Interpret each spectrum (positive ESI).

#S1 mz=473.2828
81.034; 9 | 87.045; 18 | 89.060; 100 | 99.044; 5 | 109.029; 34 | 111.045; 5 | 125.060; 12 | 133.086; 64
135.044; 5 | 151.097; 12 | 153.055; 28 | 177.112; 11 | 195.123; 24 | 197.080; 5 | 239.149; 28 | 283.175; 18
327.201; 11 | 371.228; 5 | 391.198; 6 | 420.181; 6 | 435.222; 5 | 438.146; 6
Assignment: Low-mass fragments fit 153.055 C8H9O3+, 133.086 C6H13O3+, 125.060 C7H9O2+, 109.029 C6H5O2+, 99.044 C5H7O2+, 89.060 C4H9O2+, 87.045 C4H7O2+, 81.034 C5H5O+. RT = 5.0 min

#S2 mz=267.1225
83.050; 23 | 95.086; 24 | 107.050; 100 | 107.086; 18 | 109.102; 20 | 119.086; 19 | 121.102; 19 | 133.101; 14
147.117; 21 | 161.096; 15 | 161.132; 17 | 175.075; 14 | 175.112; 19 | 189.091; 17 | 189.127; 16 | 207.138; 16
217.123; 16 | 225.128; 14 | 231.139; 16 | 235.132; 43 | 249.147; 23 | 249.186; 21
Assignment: Likely formula C14H18O5 ([M+H]+, ion C14H19O5+). RT = 9.3 min.
Peak assignments: 83.050 = C5H7O+; 95.086 = C7H11+; 107.050 = C7H7O+; 107.086 = C8H11+; 109.102 = C8H13+; 119.086 = C9H11+; 121.102 = C9H13+; 133.101 = C10H13+; 147.117 = C11H15+; 161.096 = C11H13O+; 161.132 = C12H17+; 175.075 = C11H11O2+; 175.112 = C12H15O+; 189.091 = C12H13O2+; 189.127 = C13H17O+

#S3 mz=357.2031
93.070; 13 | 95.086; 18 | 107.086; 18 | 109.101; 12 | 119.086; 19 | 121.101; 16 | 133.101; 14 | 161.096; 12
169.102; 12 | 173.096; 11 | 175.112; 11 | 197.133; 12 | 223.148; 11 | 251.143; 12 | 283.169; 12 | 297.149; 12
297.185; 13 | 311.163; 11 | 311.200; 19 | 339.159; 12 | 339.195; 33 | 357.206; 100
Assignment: Best ion formula, uncertain: C20H30NaO4+. This ion alone may not settle the call. RT = 9.9 min.
Peak assignments: 93.070 = C7H9+; 95.086 = C7H11+; 107.086 = C8H11+; 109.101 = C8H13+; 119.086 = C9H11+; 121.101 = C9H13+; 133.101 = C10H13+; 161.096 = C11H13O+; 169.102 = C13H13+; 173.096 = C12H13O+; 175.112 = C12H15O+; 197.133 = C15H17+; 223.148 = C17H19+; 251.143 = C18H19O+; 283.169 = C19H23O2+; 311.163 = C18H24NaO3+; 339.195 = C20H28NaO3+; 357.206 = C20H30NaO4+ precursor

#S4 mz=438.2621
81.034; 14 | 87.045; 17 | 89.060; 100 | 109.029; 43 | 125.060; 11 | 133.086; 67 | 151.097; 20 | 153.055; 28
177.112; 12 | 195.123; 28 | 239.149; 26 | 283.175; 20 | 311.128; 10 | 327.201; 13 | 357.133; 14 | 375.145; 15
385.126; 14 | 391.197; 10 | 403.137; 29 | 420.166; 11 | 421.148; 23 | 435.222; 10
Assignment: Best ion formula, uncertain: C25H37NNaO4+. The call may need more than this one scan. RT = 4.4 min.
Peak assignments: 81.034 = C5H5O+; 87.045 = C4H7O2+; 109.029 = C6H5O2+; 125.060 = C7H9O2+; 151.097 = C6H15O4+; 153.055 = C8H9O3+

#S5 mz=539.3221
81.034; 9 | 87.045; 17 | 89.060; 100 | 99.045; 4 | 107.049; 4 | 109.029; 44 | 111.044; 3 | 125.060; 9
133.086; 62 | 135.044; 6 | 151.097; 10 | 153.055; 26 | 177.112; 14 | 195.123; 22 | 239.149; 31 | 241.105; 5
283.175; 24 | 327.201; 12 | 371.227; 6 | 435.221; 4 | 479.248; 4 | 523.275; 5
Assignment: Low-mass fragments fit 153.055 C8H9O3+, 133.086 C6H13O3+, 125.060 C7H9O2+, 109.029 C6H5O2+, 89.060 C4H9O2+, 87.045 C4H7O2+, 81.034 C5H5O+. RT = 5.3 min

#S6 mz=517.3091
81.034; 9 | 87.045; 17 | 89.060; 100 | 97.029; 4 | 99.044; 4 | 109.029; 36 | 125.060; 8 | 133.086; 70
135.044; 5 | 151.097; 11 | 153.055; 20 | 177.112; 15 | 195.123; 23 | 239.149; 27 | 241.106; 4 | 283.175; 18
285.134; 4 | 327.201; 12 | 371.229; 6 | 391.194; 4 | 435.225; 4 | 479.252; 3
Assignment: Low-mass fragments fit 153.055 C8H9O3+, 133.086 C6H13O3+, 125.060 C7H9O2+, 109.029 C6H5O2+, 89.060 C4H9O2+, 87.045 C4H7O2+, 81.034 C5H5O+. RT = 5.2 min

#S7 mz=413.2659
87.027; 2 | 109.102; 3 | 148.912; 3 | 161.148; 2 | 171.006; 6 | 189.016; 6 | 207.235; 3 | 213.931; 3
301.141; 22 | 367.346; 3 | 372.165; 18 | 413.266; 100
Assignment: Composition C24H38NaO4+; not identified further. RT = 11.8 min

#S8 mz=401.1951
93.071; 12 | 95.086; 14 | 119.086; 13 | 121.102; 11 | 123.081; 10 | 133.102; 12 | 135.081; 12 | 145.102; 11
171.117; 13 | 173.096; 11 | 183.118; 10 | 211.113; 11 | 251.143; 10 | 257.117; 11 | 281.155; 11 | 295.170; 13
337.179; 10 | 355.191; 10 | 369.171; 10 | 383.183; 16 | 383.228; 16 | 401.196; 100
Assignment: Best ion formula, uncertain: C23H29O6+. RT = 9.1 min.
Peak assignments: 93.071 = C7H9+; 95.086 = C7H11+; 119.086 = C9H11+; 121.102 = C9H13+; 123.081 = C8H11O+; 133.102 = C10H13+; 135.081 = C9H11O+; 145.102 = C11H13+; 171.117 = C13H15+; 173.096 = C12H13O+; 183.118 = C14H15+; 211.113 = C15H15O+; 251.143 = C18H19O+; 257.117 = C16H17O3+; 281.155 = C19H21O2+; 295.170 = C20H23O2+; 355.191 = C22H27O4+; 369.171 = C22H25O5+; 401.196 = C23H29O6+ precursor

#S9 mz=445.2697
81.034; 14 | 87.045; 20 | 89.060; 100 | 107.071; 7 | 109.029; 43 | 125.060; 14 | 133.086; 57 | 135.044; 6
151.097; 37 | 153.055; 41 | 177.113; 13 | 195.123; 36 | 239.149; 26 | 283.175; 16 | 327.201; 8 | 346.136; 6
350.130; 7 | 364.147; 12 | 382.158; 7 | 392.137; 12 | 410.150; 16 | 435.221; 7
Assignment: Low-mass fragments fit 153.055 C8H9O3+, 133.086 C6H13O3+, 125.060 C7H9O2+, 109.029 C6H5O2+, 107.071 C4H11O3+, 89.060 C4H9O2+, 87.045 C4H7O2+, 81.034 C5H5O+. RT = 4.8 min

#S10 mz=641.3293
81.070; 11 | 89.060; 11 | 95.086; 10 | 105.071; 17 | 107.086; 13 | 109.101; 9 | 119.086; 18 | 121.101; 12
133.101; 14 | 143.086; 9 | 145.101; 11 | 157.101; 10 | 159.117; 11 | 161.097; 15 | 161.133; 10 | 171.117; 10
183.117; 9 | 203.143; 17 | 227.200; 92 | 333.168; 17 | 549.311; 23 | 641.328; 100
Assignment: Low-mass fragments fit 171.117 C13H15+, 161.133 C12H17+, 159.117 C12H15+, 145.101 C11H13+, 143.086 C11H11+, 121.101 C9H13+, 119.086 C9H11+, 109.101 C8H13+, 107.086 C8H11+, 105.071 C8H9+, 95.086 C7H11+, 89.060 C4H9O2+, 81.070 C6H9+. RT = 10.5 min

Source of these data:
Source given for the study: environmental samples
Acquired on: Q Exactive
Preparation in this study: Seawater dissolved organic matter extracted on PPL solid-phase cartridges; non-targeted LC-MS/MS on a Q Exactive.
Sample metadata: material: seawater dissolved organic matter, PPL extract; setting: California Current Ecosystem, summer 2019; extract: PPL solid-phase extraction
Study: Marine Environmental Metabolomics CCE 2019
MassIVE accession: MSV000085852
